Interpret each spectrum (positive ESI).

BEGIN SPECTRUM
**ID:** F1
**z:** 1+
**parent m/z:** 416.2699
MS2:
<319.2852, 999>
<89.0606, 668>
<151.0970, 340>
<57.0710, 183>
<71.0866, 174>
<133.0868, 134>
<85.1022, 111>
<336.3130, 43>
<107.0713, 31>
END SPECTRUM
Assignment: [M+NH4]+ of C18H38O7S; a weak lead is 2-[2-(2-dodecoxyethoxy)ethoxy]ethyl hydrogen sulfate, CCCCCCCCCCCCOCCOCCOCCOS(=O)(=O)O or something close to it. tR 4.7 min.
Peak assignments: 57.0710: C4H9+ | 71.0866: C5H11+ | 85.1022: C6H13+ | 89.0606: C4H9O2+ | 133.0868: C6H13O3+ | 151.0970: C6H15O4+ | 319.2852: C18H39O4+ (H3NO3S lost)
Candidates for C18H38O7S [M+NH4]+, with the chance of each: 2-[2-(2-dodecoxyethoxy)ethoxy]ethyl hydrogen sulfate, CCCCCCCCCCCCOCCOCCOCCOS(=O)(=O)O (0.68) | not listed (0.32)

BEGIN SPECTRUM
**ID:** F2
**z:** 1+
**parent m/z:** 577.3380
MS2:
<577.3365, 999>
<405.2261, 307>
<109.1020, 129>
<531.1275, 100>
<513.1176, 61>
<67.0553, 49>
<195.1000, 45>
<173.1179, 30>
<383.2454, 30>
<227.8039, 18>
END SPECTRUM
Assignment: Tentative composition C30H50NaO9+. tR 4.7 min.
Peak assignments: 67.0553: C5H7+ | 109.1020: C8H13+ | 173.1179: C9H17O3+ | 195.1000: C9H16NaO3+ | 577.3365: precursor

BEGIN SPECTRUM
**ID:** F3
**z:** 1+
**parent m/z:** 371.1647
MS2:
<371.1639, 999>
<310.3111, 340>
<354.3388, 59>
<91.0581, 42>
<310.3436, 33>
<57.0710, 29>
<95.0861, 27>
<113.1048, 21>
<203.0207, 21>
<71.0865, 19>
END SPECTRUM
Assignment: Small ions: 95.0861 C7H11+, 71.0865 C5H11+, 57.0710 C4H9+. tR 4.7 min.

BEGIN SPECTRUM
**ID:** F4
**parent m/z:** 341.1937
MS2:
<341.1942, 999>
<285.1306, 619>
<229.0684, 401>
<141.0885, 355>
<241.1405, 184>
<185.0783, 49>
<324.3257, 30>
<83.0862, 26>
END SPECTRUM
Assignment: Neutral losses: C4H8 to 285.1306. Ranked ion formulas (unconfirmed): C16H30NaO6+, score 0.16. tR 4.7 min.

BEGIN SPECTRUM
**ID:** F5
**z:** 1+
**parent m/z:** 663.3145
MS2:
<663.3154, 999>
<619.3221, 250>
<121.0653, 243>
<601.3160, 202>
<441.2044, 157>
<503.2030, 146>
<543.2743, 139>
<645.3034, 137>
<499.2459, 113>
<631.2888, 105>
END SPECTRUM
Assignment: Neutral losses: H2O to 645.3034, CH4O to 631.2888, CO2 to 619.3221. Ranked ion formulas (unconfirmed): C33H47N2O12+, score 0.23. tR 4.8 min.

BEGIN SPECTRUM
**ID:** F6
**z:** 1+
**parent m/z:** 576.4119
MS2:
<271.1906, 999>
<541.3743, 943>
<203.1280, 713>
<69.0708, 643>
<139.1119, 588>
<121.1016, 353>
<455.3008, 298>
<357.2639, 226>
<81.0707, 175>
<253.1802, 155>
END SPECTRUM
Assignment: Tentative composition C30H58NO9+. This spectrum alone may not be enough to confirm it. tR 4.8 min.
Peak assignments: 69.0708: C5H9+ | 81.0707: C6H9+ | 121.1016: C9H13+ | 139.1119: C9H15O+ | 203.1280: C10H19O4+ | 253.1802: C15H25O3+ | 271.1906: C15H27O4+ | 357.2639: C20H37O5+ | 541.3743: C30H53O8+ (H2O + NH3 lost)
Candidates for C30H54O9 [M+NH4]+, with the chance of each: Anapoe-X-114, CC(C)(C)CC(C)(C)c1ccc(OCCOCCOCCOCCOCCOCCOCCOCCO)cc1 (0.36) | CCCCCCCCc1ccc(OCCOCCOCCOCCOCCOCCOCCOCCO)cc1 (0.04) | not listed (0.60)

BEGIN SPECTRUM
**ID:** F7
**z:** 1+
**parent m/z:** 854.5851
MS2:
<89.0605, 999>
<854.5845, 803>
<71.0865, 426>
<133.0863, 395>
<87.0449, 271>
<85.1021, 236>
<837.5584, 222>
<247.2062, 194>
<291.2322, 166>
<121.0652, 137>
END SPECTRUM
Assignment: [M+NH4]+ of C43H80O15; a weak lead is CCCCCCCCCc1ccc(OCCOCCOCCOCCOCCOCCOCCOCCOCCOCCOCCOCCOCCOCCO)cc1 or something close to it. tR 4.8 min.
Peak assignments: 71.0865: C5H11+ | 85.1021: C6H13+ | 87.0449: C4H7O2+ | 89.0605: C4H9O2+ | 121.0652: C8H9O+ | 133.0863: C6H13O3+ | 247.2062: C17H27O+ | 291.2322: C19H31O2+ | 837.5584: C43H81O15+ (NH3 lost) | 854.5845: precursor
Candidates for C43H80O15 [M+NH4]+, with the chance of each: CCCCCCCCCc1ccc(OCCOCCOCCOCCOCCOCCOCCOCCOCCOCCOCCOCCOCCOCCO)cc1 (0.33) | CCC(C)CCC(CC)c1ccc(OCCOCCOCCOCCOCCOCCOCCOCCOCCOCCOCCOCCOCCOCCO)cc1 (0.06) | CCCCCCC(C)(C)c1ccc(OCCOCCOCCOCCOCCOCCOCCOCCOCCOCCOCCOCCOCCOCCO)cc1 (0.04) | not listed (0.57)

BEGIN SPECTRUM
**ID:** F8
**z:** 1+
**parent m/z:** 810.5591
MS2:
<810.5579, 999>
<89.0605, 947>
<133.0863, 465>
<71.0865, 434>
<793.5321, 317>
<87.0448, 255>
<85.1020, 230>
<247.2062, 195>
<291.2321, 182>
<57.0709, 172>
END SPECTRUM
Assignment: [M+NH4]+ of C41H76O14; a weak lead is CCCCCCCCCc1ccc(OCCOCCOCCOCCOCCOCCOCCOCCOCCOCCOCCOCCOCCO)cc1 or something close to it. tR 4.9 min.
Peak assignments: 57.0709: C4H9+ | 71.0865: C5H11+ | 85.1020: C6H13+ | 87.0448: C4H7O2+ | 89.0605: C4H9O2+ | 133.0863: C6H13O3+ | 247.2062: C17H27O+ | 291.2321: C19H31O2+ | 793.5321: C41H77O14+ (NH3 lost) | 810.5579: precursor
Candidates for C41H76O14 [M+NH4]+, with the chance of each: CCCCCCCCCc1ccc(OCCOCCOCCOCCOCCOCCOCCOCCOCCOCCOCCOCCOCCO)cc1 (0.23) | CCCCCCC(C)(C)c1ccc(OCCOCCOCCOCCOCCOCCOCCOCCOCCOCCOCCOCCOCCO)cc1 (0.05) | CCC(C)CCC(CC)c1ccc(OCCOCCOCCOCCOCCOCCOCCOCCOCCOCCOCCOCCOCCO)cc1 (0.05) | CCCCCC(C)(CC)c1ccc(OCCOCCOCCOCCOCCOCCOCCOCCOCCOCCOCCOCCOCCO)cc1 (0.03) | not listed (0.64)

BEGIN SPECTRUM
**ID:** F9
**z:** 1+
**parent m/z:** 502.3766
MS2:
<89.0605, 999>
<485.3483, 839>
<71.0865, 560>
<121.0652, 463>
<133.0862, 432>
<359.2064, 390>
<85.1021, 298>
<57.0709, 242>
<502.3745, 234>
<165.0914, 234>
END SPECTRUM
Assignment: [M+NH4]+ of C27H48O7; a weak lead is CCCCCCCCCc1ccc(OCCOCCOCCOCCOCCOCCO)cc1 or something close to it. tR 4.9 min.
Peak assignments: 57.0709: C4H9+ | 71.0865: C5H11+ | 85.1021: C6H13+ | 121.0652: C8H9O+ | 165.0914: C10H13O2+ | 359.2064: C18H31O7+ (C9H21N lost) | 485.3483: C27H49O7+ (NH3 lost) | 502.3745: precursor
Candidates for C27H48O7 [M+NH4]+, with the chance of each: CCCCCCC(C)(C)c1ccc(OCCOCCOCCOCCOCCOCCO)cc1 (0.21) | CCCCCCCCCc1ccc(OCCOCCOCCOCCOCCOCCO)cc1 (0.14) | not listed (0.65)

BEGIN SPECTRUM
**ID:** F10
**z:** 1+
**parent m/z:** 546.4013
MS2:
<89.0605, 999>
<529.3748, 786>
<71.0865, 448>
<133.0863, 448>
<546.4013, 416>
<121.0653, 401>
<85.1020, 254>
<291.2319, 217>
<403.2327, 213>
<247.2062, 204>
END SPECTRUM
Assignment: [M+NH4]+ of C29H52O8; best candidate, uncertain: CCCCCCCCCc1ccc(OCCOCCOCCOCCOCCOCCOCCO)cc1. Class: Phenol ethers. tR 4.9 min.
Peak assignments: 71.0865: C5H11+ | 85.1020: C6H13+ | 121.0653: C8H9O+ | 247.2062: C17H27O+ | 291.2319: C19H31O2+ | 403.2327: C20H35O8+ (C9H21N lost) | 529.3748: C29H53O8+ (NH3 lost) | 546.4013: precursor
Candidates for C29H52O8 [M+NH4]+, with the chance of each: CCCCCCCCCc1ccc(OCCOCCOCCOCCOCCOCCOCCO)cc1 (0.56) | CCCCCCC(C)(C)c1ccc(OCCOCCOCCOCCOCCOCCOCCO)cc1 (0.09) | CCC(C)CCC(CC)c1ccc(OCCOCCOCCOCCOCCOCCOCCO)cc1 (0.04) | not listed (0.31)

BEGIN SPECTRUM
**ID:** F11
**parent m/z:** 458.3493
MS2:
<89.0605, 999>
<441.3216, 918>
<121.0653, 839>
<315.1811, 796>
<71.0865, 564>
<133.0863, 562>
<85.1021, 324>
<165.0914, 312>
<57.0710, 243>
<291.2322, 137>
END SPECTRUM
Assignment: [M+NH4]+ of C25H44O6; a weak lead is CCCCCCC(C)(C)c1ccc(OCCOCCOCCOCCOCCO)cc1 or something close to it. tR 5.0 min.
Peak assignments: 57.0710: C4H9+ | 71.0865: C5H11+ | 85.1021: C6H13+ | 121.0653: C8H9O+ | 165.0914: C10H13O2+ | 315.1811: C16H27O6+ (C9H21N lost) | 441.3216: C25H45O6+ (NH3 lost)
Candidates for C25H44O6 [M+NH4]+, with the chance of each: CCCCCCC(C)(C)c1ccc(OCCOCCOCCOCCOCCO)cc1 (0.40) | CCCCCCCCCc1ccc(OCCOCCOCCOCCOCCO)cc1 (0.12) | CCC(C)CCC(CC)c1ccc(OCCOCCOCCOCCOCCO)cc1 (0.03) | not listed (0.45)

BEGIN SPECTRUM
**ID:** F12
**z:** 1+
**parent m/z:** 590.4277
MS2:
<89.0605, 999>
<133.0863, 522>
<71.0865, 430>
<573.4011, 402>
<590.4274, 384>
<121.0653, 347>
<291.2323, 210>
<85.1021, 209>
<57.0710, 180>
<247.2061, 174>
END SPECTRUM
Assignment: [M+NH4]+ of C31H56O9; a weak lead is CCCCCCCCCc1ccc(OCCOCCOCCOCCOCCOCCOCCOCCO)cc1 or something close to it. Class: Phenol ethers. tR 5.0 min.
Peak assignments: 57.0710: C4H9+ | 71.0865: C5H11+ | 85.1021: C6H13+ | 121.0653: C8H9O+ | 247.2061: C17H27O+ | 291.2323: C19H31O2+ | 573.4011: C31H57O9+ (NH3 lost) | 590.4274: precursor
Candidates for C31H56O9 [M+NH4]+, with the chance of each: CCCCCCCCCc1ccc(OCCOCCOCCOCCOCCOCCOCCOCCO)cc1 (0.42) | CCCCCCC(C)(C)c1ccc(OCCOCCOCCOCCOCCOCCOCCOCCO)cc1 (0.07) | CCC(C)CCC(CC)c1ccc(OCCOCCOCCOCCOCCOCCOCCOCCO)cc1 (0.03) | not listed (0.48)

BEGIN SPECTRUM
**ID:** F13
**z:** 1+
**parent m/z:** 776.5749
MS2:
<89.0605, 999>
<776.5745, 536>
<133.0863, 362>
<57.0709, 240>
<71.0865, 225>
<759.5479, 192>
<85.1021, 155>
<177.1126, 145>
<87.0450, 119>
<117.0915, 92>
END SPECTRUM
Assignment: Ion C38H82NO14+, likely [M+NH4]+ of C38H78O14; structure open. Class: Organooxygen compounds. tR 5.1 min.
Peak assignments: 57.0709: C4H9+ | 71.0865: C5H11+ | 85.1021: C6H13+ | 87.0450: C4H7O2+ | 89.0605: C4H9O2+ | 117.0915: C6H13O2+ | 133.0863: C6H13O3+ | 177.1126: C8H17O4+ | 759.5479: C38H79O14+ (NH3 lost) | 776.5745: precursor
Candidates for C38H78O14 [M+NH4]+, with the chance of each: CCCCCCCCCCCCOCCOCCOCCOCCOCCOCCOCCOCCOCCOCCOCCOCCOCCO (0.30) | not listed (0.70)

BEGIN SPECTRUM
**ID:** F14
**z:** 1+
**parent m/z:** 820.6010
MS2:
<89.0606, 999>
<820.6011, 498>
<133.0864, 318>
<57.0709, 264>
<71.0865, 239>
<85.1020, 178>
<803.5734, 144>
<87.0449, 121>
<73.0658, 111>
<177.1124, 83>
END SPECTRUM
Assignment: Ion C40H86NO15+, likely [M+NH4]+ of C40H82O15; structure open. tR 5.1 min.
Peak assignments: 57.0709: C4H9+ | 71.0865: C5H11+ | 73.0658: C4H9O+ | 85.1020: C6H13+ | 87.0449: C4H7O2+ | 89.0606: C4H9O2+ | 133.0864: C6H13O3+ | 177.1124: C8H17O4+ | 803.5734: C40H83O15+ (NH3 lost) | 820.6011: precursor
Candidates for C40H82O15 [M+NH4]+, with the chance of each: CCCCCCCCCCCCOCCOCCOCCOCCOCCOCCOCCOCCOCCOCCOCCOCCOCCOCCO (0.42) | not listed (0.58)

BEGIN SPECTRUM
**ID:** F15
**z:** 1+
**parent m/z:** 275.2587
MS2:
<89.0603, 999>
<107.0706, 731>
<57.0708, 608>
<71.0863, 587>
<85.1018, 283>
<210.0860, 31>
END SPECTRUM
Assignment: Likely 2-(2-dodecoxyethoxy)ethanol, CCCCCCCCCCCCOCCOCCO or a close isomer (C16H34O3, [M+H]+). tR 5.1 min.
Peak assignments: 57.0708: C4H9+ | 71.0863: C5H11+ | 85.1018: C6H13+ (C10H22O3 lost) | 107.0706: C4H11O3+ (C12H24 lost)
Candidates for C16H34O3 [M+H]+, with the chance of each: 2-(2-dodecoxyethoxy)ethanol, CCCCCCCCCCCCOCCOCCO (0.77) | not listed (0.23)

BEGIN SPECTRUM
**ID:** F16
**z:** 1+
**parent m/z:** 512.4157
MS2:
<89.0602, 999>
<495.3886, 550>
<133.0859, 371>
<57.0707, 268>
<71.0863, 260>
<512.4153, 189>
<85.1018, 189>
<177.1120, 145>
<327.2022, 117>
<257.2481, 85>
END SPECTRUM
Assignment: [M+NH4]+ of C26H54O8; a weak lead is Dodecylheptaglycol, CCCCCCCCCCCCOCCOCCOCCOCCOCCOCCOCCO or something close to it. tR 5.2 min.
Peak assignments: 57.0707: C4H9+ | 71.0863: C5H11+ | 85.1018: C6H13+ | 89.0602: C4H9O2+ | 133.0859: C6H13O3+ | 177.1120: C8H17O4+ | 257.2481: C16H33O2+ | 327.2022: C14H31O8+ (C12H27N lost) | 495.3886: C26H55O8+ (NH3 lost) | 512.4153: precursor
Candidates for C26H54O8 [M+NH4]+, with the chance of each: Dodecylheptaglycol, CCCCCCCCCCCCOCCOCCOCCOCCOCCOCCOCCO (0.68) | not listed (0.32)

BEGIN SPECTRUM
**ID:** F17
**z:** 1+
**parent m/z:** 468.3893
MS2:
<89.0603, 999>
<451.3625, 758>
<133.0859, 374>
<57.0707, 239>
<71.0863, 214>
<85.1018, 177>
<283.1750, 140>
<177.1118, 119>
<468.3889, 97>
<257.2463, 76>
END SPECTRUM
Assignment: [M+NH4]+ of C24H50O7; a weak lead is Hexaethylene glycol monododecyl ether, CCCCCCCCCCCCOCCOCCOCCOCCOCCOCCO or something close to it. Class: Organooxygen compounds. tR 5.2 min.
Peak assignments: 57.0707: C4H9+ | 71.0863: C5H11+ | 85.1018: C6H13+ | 257.2463: C16H33O2+ | 283.1750: C12H27O7+ (C12H27N lost) | 451.3625: C24H51O7+ (NH3 lost) | 468.3889: precursor
Candidates for C24H50O7 [M+NH4]+, with the chance of each: Hexaethylene glycol monododecyl ether, CCCCCCCCCCCCOCCOCCOCCOCCOCCOCCO (0.56) | not listed (0.44)

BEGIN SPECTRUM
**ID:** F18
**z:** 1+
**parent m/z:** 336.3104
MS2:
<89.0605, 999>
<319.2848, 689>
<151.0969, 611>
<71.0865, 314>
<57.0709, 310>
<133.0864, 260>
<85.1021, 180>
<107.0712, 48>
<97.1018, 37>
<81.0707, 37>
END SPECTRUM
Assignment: [M+NH4]+ of C18H38O4; a weak lead is Triethylene Glycol Monododecyl Ether, CCCCCCCCCCCCOCCOCCOCCO or something close to it. Class: Organooxygen compounds. tR 5.2 min.
Peak assignments: 57.0709: C4H9+ | 71.0865: C5H11+ | 85.1021: C6H13+ | 107.0712: C4H11O3+ | 151.0969: C6H15O4+ (C12H27N lost) | 319.2848: C18H39O4+ (NH3 lost)
Candidates for C18H38O4 [M+NH4]+, with the chance of each: Triethylene Glycol Monododecyl Ether, CCCCCCCCCCCCOCCOCCOCCO (0.52) | 2-[2-[2-(10-methylundecoxy)ethoxy]ethoxy]ethanol, CC(C)CCCCCCCCCOCCOCCOCCO (0.03) | not listed (0.45)

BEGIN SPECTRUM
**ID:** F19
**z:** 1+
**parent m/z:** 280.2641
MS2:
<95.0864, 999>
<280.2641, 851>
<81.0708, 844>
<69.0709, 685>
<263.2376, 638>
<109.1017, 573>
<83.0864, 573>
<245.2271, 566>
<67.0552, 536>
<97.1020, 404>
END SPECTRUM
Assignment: Tentatively the lipid FA 18:2 amide (C18H33NO, [M+H]+). tR 5.2 min.
Peak assignments: 67.0552: C5H7+ | 69.0709: C5H9+ | 81.0708: C6H9+ (C12H25NO lost) | 83.0864: C6H11+ (C12H23NO lost) | 95.0864: C7H11+ (C11H23NO lost) | 97.1020: C7H13+ (C11H21NO lost) | 109.1017: C8H13+ (C10H21NO lost) | 245.2271: C18H29+ (H2O + NH3 lost) | 263.2376: C18H31O+ (NH3 lost) | 280.2641: precursor

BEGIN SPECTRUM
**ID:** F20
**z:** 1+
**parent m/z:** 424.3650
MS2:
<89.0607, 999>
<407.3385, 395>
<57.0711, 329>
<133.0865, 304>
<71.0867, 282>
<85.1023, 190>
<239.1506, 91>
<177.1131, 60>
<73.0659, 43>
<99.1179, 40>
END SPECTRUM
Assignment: Likely Laureth-5, CCCCCCCCCCCCOCCOCCOCCOCCOCCO or a close isomer (C22H46O6, [M+NH4]+). tR 5.2 min.
Peak assignments: 57.0711: C4H9+ | 71.0867: C5H11+ | 73.0659: C4H9O+ | 85.1023: C6H13+ | 239.1506: C10H23O6+ (C12H27N lost) | 407.3385: C22H47O6+ (NH3 lost)
Candidates for C22H46O6 [M+NH4]+, with the chance of each: Laureth-5, CCCCCCCCCCCCOCCOCCOCCOCCOCCO (0.75) | not listed (0.25)

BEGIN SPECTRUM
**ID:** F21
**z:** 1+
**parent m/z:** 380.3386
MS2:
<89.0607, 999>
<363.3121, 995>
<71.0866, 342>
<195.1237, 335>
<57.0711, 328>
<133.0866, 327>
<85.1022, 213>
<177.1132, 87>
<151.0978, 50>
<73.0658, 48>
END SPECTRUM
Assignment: Likely 3,6,9,12-Tetraoxatetracosan-1-ol, CCCCCCCCCCCCOCCOCCOCCOCCO or a close isomer (C20H42O5, [M+NH4]+). tR 5.2 min.
Peak assignments: 57.0711: C4H9+ | 71.0866: C5H11+ | 73.0658: C4H9O+ | 85.1022: C6H13+ | 151.0978: C6H15O4+ | 195.1237: C8H19O5+ (C12H27N lost) | 363.3121: C20H43O5+ (NH3 lost)
Candidates for C20H42O5 [M+NH4]+, with the chance of each: 3,6,9,12-Tetraoxatetracosan-1-ol, CCCCCCCCCCCCOCCOCCOCCOCCO (0.77) | 2-[2-[2-[2-(9-methylundecoxy)ethoxy]ethoxy]ethoxy]ethanol, CCC(C)CCCCCCCCOCCOCCOCCOCCO (0.03) | 2-[2-[2-[2-(10-methylundecoxy)ethoxy]ethoxy]ethoxy]ethanol, CC(C)CCCCCCCCCOCCOCCOCCOCCO (0.03) | not listed (0.17)

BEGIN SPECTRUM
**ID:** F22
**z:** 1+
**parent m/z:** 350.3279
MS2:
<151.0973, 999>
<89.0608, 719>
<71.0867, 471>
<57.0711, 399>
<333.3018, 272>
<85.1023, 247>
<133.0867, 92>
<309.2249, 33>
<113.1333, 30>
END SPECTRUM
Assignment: [M+NH4]+ of C19H40O4; a weak lead is 2-[2-(2-tridecoxyethoxy)ethoxy]ethanol, CCCCCCCCCCCCCOCCOCCOCCO or something close to it. tR 5.2 min.
Peak assignments: 57.0711: C4H9+ | 71.0867: C5H11+ | 85.1023: C6H13+ | 151.0973: C6H15O4+ (C13H29N lost) | 333.3018: C19H41O4+ (NH3 lost)
Candidates for C19H40O4 [M+NH4]+, with the chance of each: 2-[2-(2-tridecoxyethoxy)ethoxy]ethanol, CCCCCCCCCCCCCOCCOCCOCCO (0.58) | 2-[2-[2-(11-methyldodecoxy)ethoxy]ethoxy]ethanol, CC(C)CCCCCCCCCCOCCOCCOCCO (0.07) | not listed (0.35)

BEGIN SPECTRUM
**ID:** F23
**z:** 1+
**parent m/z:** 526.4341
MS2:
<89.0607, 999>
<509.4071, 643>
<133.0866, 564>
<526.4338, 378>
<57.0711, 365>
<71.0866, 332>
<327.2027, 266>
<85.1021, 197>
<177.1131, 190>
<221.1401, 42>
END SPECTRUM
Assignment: [M+NH4]+ of C27H56O8; a weak lead is CCCCCCCCCCCCCOCCOCCOCCOCCOCCOCCOCCO or something close to it. tR 5.3 min.
Peak assignments: 57.0711: C4H9+ | 71.0866: C5H11+ | 85.1021: C6H13+ | 327.2027: C14H31O8+ (C13H29N lost) | 509.4071: C27H57O8+ (NH3 lost) | 526.4338: precursor
Candidates for C27H56O8 [M+NH4]+, with the chance of each: CCCCCCCCCCCCCOCCOCCOCCOCCOCCOCCOCCO (0.68) | CC(C)CCCCCCCCCCOCCOCCOCCOCCOCCOCCOCCO (0.04) | not listed (0.28)

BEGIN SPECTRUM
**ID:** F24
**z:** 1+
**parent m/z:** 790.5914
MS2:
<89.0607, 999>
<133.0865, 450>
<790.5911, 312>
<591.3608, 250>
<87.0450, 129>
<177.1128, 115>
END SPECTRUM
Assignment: Ion C39H84NO14+, likely [M+NH4]+ of C39H80O14; structure open. tR 5.3 min.
Peak assignments: 87.0450: C4H7O2+ | 89.0607: C4H9O2+ | 133.0865: C6H13O3+ | 177.1128: C8H17O4+ | 591.3608: C26H55O14+ (C13H29N lost) | 790.5911: precursor
Candidates for C39H80O14 [M+NH4]+, with the chance of each: CCCCCCCCCCCCCOCCOCCOCCOCCOCCOCCOCCOCCOCCOCCOCCOCCOCCO (0.30) | CCCCCCCCCCCC(C)OCCOCCOCCOCCOCCOCCOCCOCCOCCOCCOCCOCCOCCO (in silico) (0.04) | CC(C)CCCCCCCCCCOCCOCCOCCOCCOCCOCCOCCOCCOCCOCCOCCOCCOCCO (0.04) | not listed (0.62)

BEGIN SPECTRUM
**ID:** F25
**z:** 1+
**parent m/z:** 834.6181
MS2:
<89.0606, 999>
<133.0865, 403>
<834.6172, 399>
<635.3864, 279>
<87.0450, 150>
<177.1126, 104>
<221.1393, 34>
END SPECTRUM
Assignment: [M+NH4]+ of C41H84O15; a weak lead is CCCCCCCCCCCCCOCCOCCOCCOCCOCCOCCOCCOCCOCCOCCOCCOCCOCCOCCO or something close to it. tR 5.3 min.
Peak assignments: 87.0450: C4H7O2+ | 89.0606: C4H9O2+ | 133.0865: C6H13O3+ | 177.1126: C8H17O4+ | 635.3864: C28H59O15+ (C13H29N lost) | 834.6172: precursor
Candidates for C41H84O15 [M+NH4]+, with the chance of each: CCCCCCCCCCCCCOCCOCCOCCOCCOCCOCCOCCOCCOCCOCCOCCOCCOCCOCCO (0.66) | not listed (0.34)

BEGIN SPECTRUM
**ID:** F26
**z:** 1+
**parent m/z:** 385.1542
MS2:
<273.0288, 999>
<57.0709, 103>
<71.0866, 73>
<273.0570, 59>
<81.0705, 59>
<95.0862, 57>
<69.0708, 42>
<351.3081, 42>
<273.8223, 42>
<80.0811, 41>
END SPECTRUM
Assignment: [M+Na]+ of C20H27O4P; best candidate, uncertain: 2-Ethylhexyl diphenyl phosphate, CCCCC(CC)COP(=O)(Oc1ccccc1)Oc1ccccc1. Class: Organic phosphoric acids and derivatives. tR 5.3 min.
Peak assignments: 57.0709: C4H9+ | 69.0708: C5H9+ | 71.0866: C5H11+ | 81.0705: C6H9+ | 95.0862: C7H11+ | 273.0288: C12H11NaO4P+ (C8H16 lost)
Candidates for C20H27O4P [M+Na]+, with the chance of each: 2-Ethylhexyl diphenyl phosphate, CCCCC(CC)COP(=O)(Oc1ccccc1)Oc1ccccc1 (0.66) | not listed (0.34)

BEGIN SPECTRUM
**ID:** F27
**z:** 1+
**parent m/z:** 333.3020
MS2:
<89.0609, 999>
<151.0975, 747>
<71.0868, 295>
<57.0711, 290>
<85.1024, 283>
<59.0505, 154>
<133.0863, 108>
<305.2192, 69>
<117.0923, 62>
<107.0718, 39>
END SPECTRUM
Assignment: [M+H]+ of C19H40O4; a weak lead is 2-[2-(2-tridecoxyethoxy)ethoxy]ethanol, CCCCCCCCCCCCCOCCOCCOCCO or something close to it. tR 5.5 min.
Peak assignments: 57.0711: C4H9+ | 59.0505: C3H7O+ | 71.0868: C5H11+ | 85.1024: C6H13+ | 117.0923: C6H13O2+ | 151.0975: C6H15O4+ (C13H26 lost)
Candidates for C19H40O4 [M+H]+, with the chance of each: 2-[2-(2-tridecoxyethoxy)ethoxy]ethanol, CCCCCCCCCCCCCOCCOCCOCCO (0.63) | 2-[2-[2-(11-methyldodecoxy)ethoxy]ethoxy]ethanol, CC(C)CCCCCCCCCCOCCOCCOCCO (0.04) | not listed (0.33)

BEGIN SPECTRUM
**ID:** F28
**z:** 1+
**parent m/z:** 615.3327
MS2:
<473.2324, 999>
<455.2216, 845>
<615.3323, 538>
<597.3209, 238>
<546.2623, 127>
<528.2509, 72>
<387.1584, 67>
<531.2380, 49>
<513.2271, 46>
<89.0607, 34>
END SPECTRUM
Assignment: Neutral losses: H2O to 597.3209. Ranked ion formulas (unconfirmed): C38H47O7+, score 0.70. If right, neutral C38H46O7, [M+H]+. Assuming C38H47O7+: fragments: 597.3209 C38H45O6+, 531.2380 C32H35O7+, 513.2271 C32H33O6+, 473.2324 C30H33O5+, 455.2216 C30H31O4+, 387.1584 C25H23O4+. tR 5.6 min.

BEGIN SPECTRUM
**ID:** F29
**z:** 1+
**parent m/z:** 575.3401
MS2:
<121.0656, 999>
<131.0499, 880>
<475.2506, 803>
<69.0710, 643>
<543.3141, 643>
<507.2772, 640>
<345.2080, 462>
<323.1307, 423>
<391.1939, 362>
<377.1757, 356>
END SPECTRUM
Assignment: Neutral losses: CH4O to 543.3141, C5H8 to 507.2772. Small ions: 69.0710 C5H9+. Ranked ion formulas (unconfirmed): C36H47O6+, score 0.09. tR 5.6 min.

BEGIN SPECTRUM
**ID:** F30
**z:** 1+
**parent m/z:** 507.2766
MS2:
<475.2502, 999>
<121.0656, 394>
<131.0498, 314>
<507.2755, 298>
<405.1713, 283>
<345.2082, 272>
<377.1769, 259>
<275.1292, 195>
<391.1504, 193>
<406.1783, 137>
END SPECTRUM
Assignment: Neutral losses: CH4O to 475.2502. Ranked ion formulas (unconfirmed): C31H39O6+, score 0.24. tR 5.6 min.

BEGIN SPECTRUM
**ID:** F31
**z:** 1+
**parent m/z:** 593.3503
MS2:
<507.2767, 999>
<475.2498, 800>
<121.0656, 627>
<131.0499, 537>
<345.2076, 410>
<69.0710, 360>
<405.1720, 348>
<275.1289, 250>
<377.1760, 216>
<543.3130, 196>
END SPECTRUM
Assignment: Ranked ion formulas (unconfirmed): C36H49O7+, score 0.59; C37H45N4O3+, score 0.12. Assuming C36H49O7+: assigned ions: 543.3130 C35H43O5+, 507.2767 C31H39O6+, 475.2498 C30H35O5+, 405.1720 C25H25O5+, 377.1760 C24H25O4+, 345.2076 C21H29O4+, 275.1289 C16H19O4+, 131.0499 C9H7O+, 121.0656 C8H9O+, 69.0710 C5H9+. tR 5.6 min.

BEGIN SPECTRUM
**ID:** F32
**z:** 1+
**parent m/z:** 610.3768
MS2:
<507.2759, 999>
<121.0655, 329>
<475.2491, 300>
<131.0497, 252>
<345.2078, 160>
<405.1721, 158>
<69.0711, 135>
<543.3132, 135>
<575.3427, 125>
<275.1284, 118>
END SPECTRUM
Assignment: Neutral losses: H2O + NH3 to 575.3427. Small ions: 69.0711 C5H9+. tR 5.6 min.

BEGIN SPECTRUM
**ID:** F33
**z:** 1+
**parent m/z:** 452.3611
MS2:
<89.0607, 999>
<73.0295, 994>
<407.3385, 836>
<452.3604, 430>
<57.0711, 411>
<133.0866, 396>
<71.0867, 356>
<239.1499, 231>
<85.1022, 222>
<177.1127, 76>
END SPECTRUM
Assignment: Ion C23H50NO7+, likely [M+NH4]+ of C23H46O7; structure open. Class: Carboxylic acids and derivatives. tR 5.6 min.
Peak assignments: 57.0711: C4H9+ | 71.0867: C5H11+ | 73.0295: C3H5O2+ | 85.1022: C6H13+ | 89.0607: C4H9O2+ | 133.0866: C6H13O3+ | 177.1127: C8H17O4+ | 239.1499: C10H23O6+ | 407.3385: C22H47O6+ (CH3NO lost) | 452.3604: precursor
Candidates for C23H46O7 [M+NH4]+, with the chance of each: CCCCCCCCCCCCOCCOCCOCCOCCOCCOC=O (in silico) (0.09) | C=CCCCCCCCCCOCCOCCOCCOCCOCCOCCO (0.07) | not listed (0.84)

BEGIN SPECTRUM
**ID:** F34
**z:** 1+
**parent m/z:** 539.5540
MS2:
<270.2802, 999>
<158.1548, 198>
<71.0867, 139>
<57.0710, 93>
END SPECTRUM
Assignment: Tentative composition C34H71N2O2+. tR 5.6 min.
Peak assignments: 57.0710: C4H9+ | 71.0867: C5H11+ | 158.1548: C9H20NO+ | 270.2802: C17H36NO+

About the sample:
Instrument: LTQ Orbitrap
Study design: A library of pure natural compounds isolated from plants by a pharmaceutical company was analysed by LC-MS/MS to build reference spectra. Each run is a different standard; there is no experimental comparison.
Preparation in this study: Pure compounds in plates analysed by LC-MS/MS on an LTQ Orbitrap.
Sample metadata: run type: standard; method: LTQ Orbitrap, LC-MS/MS; material: pure plant-derived natural compounds
Title: MSMS-Chooser-[PF076-STDS-01]
